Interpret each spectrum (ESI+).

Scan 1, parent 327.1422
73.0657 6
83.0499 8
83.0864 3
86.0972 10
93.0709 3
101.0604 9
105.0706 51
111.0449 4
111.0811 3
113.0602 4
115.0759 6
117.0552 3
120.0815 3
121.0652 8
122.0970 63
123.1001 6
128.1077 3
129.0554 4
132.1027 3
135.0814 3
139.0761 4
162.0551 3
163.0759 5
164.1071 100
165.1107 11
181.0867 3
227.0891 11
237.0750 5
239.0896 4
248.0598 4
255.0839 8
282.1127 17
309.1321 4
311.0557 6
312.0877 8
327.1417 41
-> Tentative composition C14H24NaO7+. Another ion of the same compound would help confirm this. Some main peaks are unassigned, so the spectrum may be mixed. Elutes at 5.2 min.

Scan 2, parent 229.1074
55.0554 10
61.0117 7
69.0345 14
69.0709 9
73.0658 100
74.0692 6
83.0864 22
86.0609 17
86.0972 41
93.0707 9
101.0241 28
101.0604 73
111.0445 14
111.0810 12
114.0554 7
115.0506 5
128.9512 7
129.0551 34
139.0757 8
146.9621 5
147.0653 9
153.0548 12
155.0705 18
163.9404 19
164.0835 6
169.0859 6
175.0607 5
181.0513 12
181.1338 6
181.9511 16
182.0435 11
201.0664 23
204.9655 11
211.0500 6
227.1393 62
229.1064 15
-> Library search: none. No formula scored well. Fragments with one fitting formula: 111.0810 C7H11O+, 101.0604 C5H9O2+, 101.0241 C4H5O3+, 93.0707 C7H9+, 86.0972 C5H12N+, 86.0609 C4H8NO+, 83.0864 C6H11+, 73.0658 C4H9O+, 69.0709 C5H9+, 69.0345 C4H5O+, 55.0554 C4H7+. Commonly read as 86.0972 (leucine or isoleucine immonium), though other structures fit. Elutes at 5.2 min.

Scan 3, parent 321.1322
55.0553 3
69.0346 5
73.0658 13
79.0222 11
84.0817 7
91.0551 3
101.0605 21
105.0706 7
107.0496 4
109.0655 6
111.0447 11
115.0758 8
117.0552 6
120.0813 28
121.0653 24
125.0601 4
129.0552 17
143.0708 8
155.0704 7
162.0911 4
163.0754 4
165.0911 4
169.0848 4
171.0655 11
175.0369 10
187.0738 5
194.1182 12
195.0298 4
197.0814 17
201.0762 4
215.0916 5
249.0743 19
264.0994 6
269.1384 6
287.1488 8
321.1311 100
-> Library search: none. No formula scored well. Fragments with one fitting formula: 129.0552 C6H9O3+, 120.0813 C8H10N+, 117.0552 C5H9O3+, 111.0447 C6H7O2+, 109.0655 C7H9O+, 105.0706 C8H9+, 101.0605 C5H9O2+, 91.0551 C7H7+, 84.0817 C5H10N+, 73.0658 C4H9O+, 69.0346 C4H5O+, 55.0553 C4H7+. Commonly read as 120.0813 (phenylalanine immonium), 84.0817 (lysine or pipecolate immonium), though other structures fit. Elutes at 5.2 min.

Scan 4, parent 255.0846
55.0553 3
69.0710 5 C5H9+
72.0817 3
73.0659 8 C4H9O+
81.0708 2
83.0499 3
83.0863 4
86.0974 5
95.0862 2
97.0656 9 C6H9O+
99.0449 2
101.0605 6 C5H9O2+
105.0707 2
109.0290 3
109.0651 3
111.0448 4 C6H7O2+
113.9641 4
115.0758 95 C6H11O2+
115.9644 3
116.0790 5
117.0550 2
121.0652 5 C8H9O+
121.1014 3
125.0604 2
129.0551 4
141.0162 100 C4H6NaO4+
142.0196 5
153.0548 5 C8H9O3+
155.0681 21 C6H12NaO3+
157.0859 5 C8H13O3+
159.0093 2
209.1168 5
210.0181 3
227.0705 4
253.1407 13
255.0838 36 C10H16NaO6+ (precursor)
-> Tentative composition C10H16NaO6+. (p = 0.61). Elutes at 5.2 min.
Possible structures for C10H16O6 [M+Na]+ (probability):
6-(3-carboxypropanoyloxy)hexanoic acid, O=C(O)CCCCCOC(=O)CCC(=O)O (0.22)
none of these (0.78)

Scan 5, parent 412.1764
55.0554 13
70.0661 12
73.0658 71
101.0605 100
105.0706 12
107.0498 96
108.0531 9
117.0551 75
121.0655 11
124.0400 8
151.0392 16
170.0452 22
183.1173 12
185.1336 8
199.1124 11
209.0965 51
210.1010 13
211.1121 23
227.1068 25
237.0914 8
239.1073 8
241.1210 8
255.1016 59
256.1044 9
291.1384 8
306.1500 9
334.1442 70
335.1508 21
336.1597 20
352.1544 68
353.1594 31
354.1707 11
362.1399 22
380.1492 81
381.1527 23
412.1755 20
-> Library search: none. Tentative formulas, best first: C23H26NO6+, score 0.57. Top candidate: [M+H]+ of C23H25NO6. Under C23H26NO6+: assigned ions: 380.1492 C22H22NO5+, 362.1399 C22H20NO4+, 354.1707 C21H24NO4+, 352.1544 C21H22NO4+, 336.1597 C21H22NO3+, 335.1508 C18H23O6+, 334.1442 C21H20NO3+, 306.1500 C20H20NO2+, 291.1384 C20H19O2+, 255.1016 C16H15O3+, 239.1073 C16H15O2+, 237.0914 C16H13O2+, 227.1068 C15H15O2+, 211.1121 C15H15O+, 209.0965 C15H13O+, 199.1124 C14H15O+, 185.1336 C14H17+, 183.1173 C14H15+, 170.0452 C7H8NO4+, 151.0392 C8H7O3+, 124.0400 C6H6NO2+, 121.0655 C8H9O+, 117.0551 C5H9O3+, 107.0498 C7H7O+, 105.0706 C8H9+, 101.0605 C5H9O2+, 73.0658 C4H9O+, 70.0661 C4H8N+, 55.0554 C4H7+. Mass differences fit C8H13NO5 to 209.0965. Elutes at 5.3 min.

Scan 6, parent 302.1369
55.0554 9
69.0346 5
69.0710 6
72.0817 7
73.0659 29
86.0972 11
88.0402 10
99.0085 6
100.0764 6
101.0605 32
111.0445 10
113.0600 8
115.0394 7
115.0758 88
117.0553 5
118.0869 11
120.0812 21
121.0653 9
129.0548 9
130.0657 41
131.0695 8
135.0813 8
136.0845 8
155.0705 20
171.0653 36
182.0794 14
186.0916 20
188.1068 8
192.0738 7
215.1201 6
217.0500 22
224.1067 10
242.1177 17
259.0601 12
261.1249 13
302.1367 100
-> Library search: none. Tentative formulas, best first: C17H20NO4+, score 0.24. Mass differences fit C2H4O2 to 242.1177. Fragments with one fitting formula: 135.0813 C9H11O+, 130.0657 C9H8N+, 120.0812 C8H10N+, 118.0869 C5H12NO2+, 117.0553 C5H9O3+, 115.0394 C5H7O3+, 101.0605 C5H9O2+, 100.0764 C5H10NO+, 99.0085 C4H3O3+, 88.0402 C3H6NO2+, 86.0972 C5H12N+, 73.0659 C4H9O+, 72.0817 C4H10N+, 69.0710 C5H9+, 69.0346 C4H5O+, 55.0554 C4H7+. Commonly read as 130.0657 (indole methylene), 120.0812 (phenylalanine immonium), though other structures fit. Elutes at 5.3 min.

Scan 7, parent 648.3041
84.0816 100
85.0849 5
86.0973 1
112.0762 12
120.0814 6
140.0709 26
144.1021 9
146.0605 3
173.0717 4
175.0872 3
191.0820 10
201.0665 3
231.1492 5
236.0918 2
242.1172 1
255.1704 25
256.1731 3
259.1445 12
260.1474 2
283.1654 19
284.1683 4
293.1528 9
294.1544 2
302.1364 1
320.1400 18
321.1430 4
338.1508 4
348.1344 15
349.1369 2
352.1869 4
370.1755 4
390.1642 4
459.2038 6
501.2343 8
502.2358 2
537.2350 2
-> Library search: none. No formula scored well. Fragments with one fitting formula: 120.0814 C8H10N+, 84.0816 C5H10N+. Commonly read as 84.0816 (lysine or pipecolate immonium), though other structures fit. Elutes at 5.3 min.

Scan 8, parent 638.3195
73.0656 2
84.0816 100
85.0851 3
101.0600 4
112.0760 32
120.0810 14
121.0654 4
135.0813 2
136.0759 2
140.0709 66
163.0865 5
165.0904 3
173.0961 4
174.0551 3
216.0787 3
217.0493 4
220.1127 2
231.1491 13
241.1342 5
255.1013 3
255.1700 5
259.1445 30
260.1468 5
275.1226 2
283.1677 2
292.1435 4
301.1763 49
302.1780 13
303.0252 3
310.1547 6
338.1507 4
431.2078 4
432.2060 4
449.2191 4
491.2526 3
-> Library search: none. No formula scored well. Fragments with one fitting formula: 120.0810 C8H10N+, 84.0816 C5H10N+. Commonly read as 84.0816 (lysine or pipecolate immonium), though other structures fit. Elutes at 5.3 min.

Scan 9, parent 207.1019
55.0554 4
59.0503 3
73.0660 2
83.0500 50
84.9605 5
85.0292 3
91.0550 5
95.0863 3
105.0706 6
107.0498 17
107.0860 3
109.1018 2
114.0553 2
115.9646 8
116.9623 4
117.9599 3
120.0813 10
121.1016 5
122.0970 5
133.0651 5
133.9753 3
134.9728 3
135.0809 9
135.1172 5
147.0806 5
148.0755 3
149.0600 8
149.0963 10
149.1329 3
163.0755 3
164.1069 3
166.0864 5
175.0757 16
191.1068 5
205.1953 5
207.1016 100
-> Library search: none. Tentative formulas, best first: C12H15O3+, score 0.65. Under C12H15O3+: fragment formulas: 175.0757 C11H11O2+, 163.0755 C10H11O2+, 149.0963 C10H13O+, 149.0600 C9H9O2+, 147.0806 C10H11O+, 135.1172 C10H15+, 135.0809 C9H11O+, 133.0651 C9H9O+, 121.1016 C9H13+, 109.1018 C8H13+, 107.0860 C8H11+, 107.0498 C7H7O+, 105.0706 C8H9+, 95.0863 C7H11+, 91.0550 C7H7+, 85.0292 C4H5O2+, 83.0500 C5H7O+, 73.0660 C4H9O+, 59.0503 C3H7O+, 55.0554 C4H7+. Mass differences fit CH4O to 175.0757, C2H4O2 to 147.0806, C3H2O3 to 121.1016. Elutes at 5.3 min.

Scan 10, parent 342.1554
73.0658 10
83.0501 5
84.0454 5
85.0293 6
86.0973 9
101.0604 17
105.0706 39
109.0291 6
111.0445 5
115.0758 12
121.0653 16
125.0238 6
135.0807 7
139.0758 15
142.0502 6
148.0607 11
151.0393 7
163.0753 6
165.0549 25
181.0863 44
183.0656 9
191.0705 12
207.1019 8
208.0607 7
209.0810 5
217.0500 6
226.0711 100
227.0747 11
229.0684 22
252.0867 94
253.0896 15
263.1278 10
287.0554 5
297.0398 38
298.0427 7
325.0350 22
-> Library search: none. Tentative formulas, best first: C16H24NO7+, score 0.54. Under C16H24NO7+: fragments: 263.1278 C15H19O4+, 252.0867 C12H14NO5+, 226.0711 C10H12NO5+, 209.0810 C11H13O4+, 208.0607 C10H10NO4+, 207.1019 C12H15O3+, 191.0705 C11H11O3+, 183.0656 C9H11O4+, 181.0863 C10H13O3+, 165.0549 C9H9O3+, 163.0753 C10H11O2+, 151.0393 C8H7O3+, 139.0758 C8H11O2+, 135.0807 C9H11O+, 125.0238 C6H5O3+, 121.0653 C8H9O+, 115.0758 C6H11O2+, 111.0445 C6H7O2+, 109.0291 C6H5O2+, 105.0706 C8H9+, 101.0604 C5H9O2+, 85.0293 C4H5O2+, 83.0501 C5H7O+, 73.0658 C4H9O+. Mass differences fit C8H13NO5 to 139.0758. Elutes at 5.3 min.

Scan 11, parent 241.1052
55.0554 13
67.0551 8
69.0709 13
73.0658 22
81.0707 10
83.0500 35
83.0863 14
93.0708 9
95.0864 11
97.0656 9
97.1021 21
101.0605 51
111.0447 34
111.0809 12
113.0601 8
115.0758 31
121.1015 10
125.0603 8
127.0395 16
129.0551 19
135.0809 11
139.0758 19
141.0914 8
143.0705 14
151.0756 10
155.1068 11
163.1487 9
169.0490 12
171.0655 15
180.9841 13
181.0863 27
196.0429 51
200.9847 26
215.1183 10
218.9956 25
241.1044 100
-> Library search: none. No formula scored well. Fragments with one fitting formula: 101.0605 C5H9O2+, 97.1021 C7H13+, 97.0656 C6H9O+, 95.0864 C7H11+, 83.0863 C6H11+, 83.0500 C5H7O+, 81.0707 C6H9+, 73.0658 C4H9O+, 69.0709 C5H9+, 67.0551 C5H7+, 55.0554 C4H7+. Elutes at 5.3 min.

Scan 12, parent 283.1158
55.0554 3
73.0658 12 C4H9O+
83.0500 12 C5H7O+
83.0863 3
85.0290 4 C4H5O2+
89.0604 3
101.0606 11 C5H9O2+
105.0706 7 C8H9+
107.0858 4
109.0289 3
111.0446 15 C6H7O2+
115.0758 36 C6H11O2+
117.0550 3
121.0290 5 C7H5O2+
121.0653 100 C8H9O+
122.0687 10
127.0393 13 C6H7O3+
130.0655 9
135.0809 19 C9H11O+
137.0601 3
151.0393 4
153.0183 7 C7H5O4+
155.0702 3
163.0754 7 C10H11O2+
169.0475 29 C6H10NaO4+
179.0338 6
183.1020 7 C10H15O3+
191.0703 6 C11H11O3+
211.0593 3
211.0760 6
239.0700 5
245.0937 5
267.0659 10
281.0807 9
281.1339 7
283.1152 36 C12H20NaO6+ (precursor)
-> Tentative composition C12H20NaO6+. A better scan would help confirm this. (p = 0.73). Elutes at 5.4 min.

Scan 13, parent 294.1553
55.0553 4
57.0346 9 C3H5O+
69.0709 3
73.0658 15 C4H9O+
81.0706 4
86.0970 4
91.0550 3
95.0863 3
97.0656 3
101.0239 5 C4H5O3+
101.0604 14 C5H9O2+
105.0706 93 C8H9+
106.0741 7
115.0758 89 C6H11O2+
116.0789 6
117.0551 100 C5H9O3+
118.0583 6
120.0811 3
121.0286 9 C7H5O2+
121.0654 8 C8H9O+
135.0658 36 C5H11O4+
135.0815 5 C9H11O+
136.0620 3
143.0707 93 C7H11O3+
144.0743 9
145.0498 5 C6H9O4+
159.0652 5 C7H11O4+
163.0757 4 C10H11O2+
172.0965 3
177.0910 4
182.0793 4
220.0605 7
249.1237 3
255.1202 4
259.1173 7 C12H19O6+
277.1079 3
-> Ion C12H24NO7+, likely [M+NH4]+ of C12H20O7; structure open. A better scan would help confirm this. (p = 0.79). Elutes at 5.4 min.

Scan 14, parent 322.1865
69.0709 7 C5H9+
73.0658 29 C4H9O+
86.0973 14
87.0812 7 C5H11O+
91.0552 7 C7H7+
99.0450 5 C5H7O2+
101.0239 9 C4H5O3+
101.0605 22 C5H9O2+
105.0705 18 C8H9+
111.0447 8 C6H7O2+
115.0758 12 C6H11O2+
117.0553 9 C5H9O3+
121.0653 100 C8H9O+
122.0686 9
129.1029 6
139.0758 10 C8H11O2+
140.0791 5
143.0708 12 C7H11O3+
155.0711 6 C8H11O3+
157.0112 6
167.1075 7 C10H15O2+
170.1542 43 C10H20NO+
171.1575 7
177.0545 6 C10H9O3+
181.0865 7
183.0634 9
195.0657 14
197.0821 8
199.0969 15
201.0762 9
203.0912 19 C9H15O5+
269.1374 11
287.1494 8 C14H23O6+
299.0510 47
300.0533 8
311.0446 10
-> The ion is C14H28NO7+. A better scan would help confirm this. (p = 0.92). Elutes at 5.4 min.

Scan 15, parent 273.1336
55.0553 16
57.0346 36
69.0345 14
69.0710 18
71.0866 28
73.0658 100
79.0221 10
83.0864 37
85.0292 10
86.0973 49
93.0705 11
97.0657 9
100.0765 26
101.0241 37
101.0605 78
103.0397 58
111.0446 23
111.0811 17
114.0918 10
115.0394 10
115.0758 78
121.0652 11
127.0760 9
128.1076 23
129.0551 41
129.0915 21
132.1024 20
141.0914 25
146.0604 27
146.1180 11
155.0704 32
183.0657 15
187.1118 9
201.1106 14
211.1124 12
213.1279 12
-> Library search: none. No formula scored well. Mass differences fit C5H8O4 to 141.0914, C6H10O5 to 111.0811, C6H12O6 to 93.0705. Fragments with one fitting formula: 127.0760 C7H11O2+, 115.0394 C5H7O3+, 111.0811 C7H11O+, 111.0446 C6H7O2+, 103.0397 C4H7O3+, 101.0605 C5H9O2+, 101.0241 C4H5O3+, 100.0765 C5H10NO+, 97.0657 C6H9O+, 93.0705 C7H9+, 86.0973 C5H12N+, 85.0292 C4H5O2+, 83.0864 C6H11+, 73.0658 C4H9O+, 71.0866 C5H11+, 69.0710 C5H9+, 69.0345 C4H5O+, 57.0346 C3H5O+, 55.0553 C4H7+. Commonly read as 86.0973 (leucine or isoleucine immonium), though other structures fit. Elutes at 5.4 min.

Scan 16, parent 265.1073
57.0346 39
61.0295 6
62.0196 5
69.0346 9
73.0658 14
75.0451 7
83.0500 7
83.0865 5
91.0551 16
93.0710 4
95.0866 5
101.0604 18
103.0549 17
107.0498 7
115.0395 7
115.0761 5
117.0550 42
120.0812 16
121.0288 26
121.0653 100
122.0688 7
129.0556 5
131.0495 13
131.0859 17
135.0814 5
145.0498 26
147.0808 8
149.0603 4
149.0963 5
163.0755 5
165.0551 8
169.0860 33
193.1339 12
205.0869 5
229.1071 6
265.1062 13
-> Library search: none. Tentative formulas, best first: C14H17O5+, score 0.86. Under C14H17O5+: assigned ions: 205.0869 C12H13O3+, 169.0860 C9H13O3+, 165.0551 C9H9O3+, 163.0755 C10H11O2+, 149.0963 C10H13O+, 149.0603 C9H9O2+, 147.0808 C10H11O+, 145.0498 C6H9O4+, 135.0814 C9H11O+, 131.0859 C10H11+, 131.0495 C9H7O+, 129.0556 C6H9O3+, 121.0653 C8H9O+, 121.0288 C7H5O2+, 117.0550 C5H9O3+, 115.0761 C6H11O2+, 115.0395 C5H7O3+, 107.0498 C7H7O+, 103.0549 C8H7+, 101.0604 C5H9O2+, 95.0866 C7H11+, 91.0551 C7H7+, 83.0865 C6H11+, 83.0500 C5H7O+, 75.0451 C3H7O2+, 73.0658 C4H9O+, 69.0346 C4H5O+, 61.0295 C2H5O2+, 57.0346 C3H5O+. Mass differences fit C6H10O5 to 103.0549. Elutes at 5.5 min.

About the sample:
Organism: Fusarium fujikuroi
Acquired on: Q Exactive
Medium: low-nitrogen ICI medium (6 mM NH4NO3)
Treatment: unconditioned medium control
Material: culture extract
Project: Fusarium
Repository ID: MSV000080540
